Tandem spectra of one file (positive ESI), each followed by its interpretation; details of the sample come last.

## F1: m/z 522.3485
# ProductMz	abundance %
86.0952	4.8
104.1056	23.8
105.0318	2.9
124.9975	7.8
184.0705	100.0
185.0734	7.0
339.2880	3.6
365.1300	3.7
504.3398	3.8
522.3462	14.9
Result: Ion formula C26H53NO7P+; adduct and structure open. Retention time: 6.7 min.

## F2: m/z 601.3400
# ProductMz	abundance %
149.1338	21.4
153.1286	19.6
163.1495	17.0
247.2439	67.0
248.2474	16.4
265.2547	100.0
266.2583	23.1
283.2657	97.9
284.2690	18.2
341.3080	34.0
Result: A weak lead: LPI 18:0, C27H53O12P, [M+H]+. This scan alone may not settle the call. Retention time: 7.1 min.
Assigned peaks: 149.1338 C11H17+ | 153.1286 C10H17O+ | 163.1495 C12H19+ | 247.2439 C18H31+ | 265.2547 C18H33O+ | 283.2657 C18H35O2+ | 341.3080 C21H41O3+

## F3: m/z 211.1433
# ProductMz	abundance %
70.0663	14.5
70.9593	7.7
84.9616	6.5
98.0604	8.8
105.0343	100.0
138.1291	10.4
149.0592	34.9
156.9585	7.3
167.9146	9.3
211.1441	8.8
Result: Tentative composition C11H19N2O2+. Retention time: 12.5 min.
Assigned peaks: 70.0663 C4H8N+ loss of C7H11NO2 | 98.0604 C5H8NO+ loss of C6H11NO | 105.0343 C7H5O+ loss of C4H14N2O | 138.1291 C9H16N+ loss of C2H3NO2 | 211.1441 C11H19N2O2+ (precursor)

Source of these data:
Organism or sample type: Homo sapiens
MS platform: maXis
Method: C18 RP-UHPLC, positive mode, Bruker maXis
Material: infant stool
Clinical group: preterm infant
Study: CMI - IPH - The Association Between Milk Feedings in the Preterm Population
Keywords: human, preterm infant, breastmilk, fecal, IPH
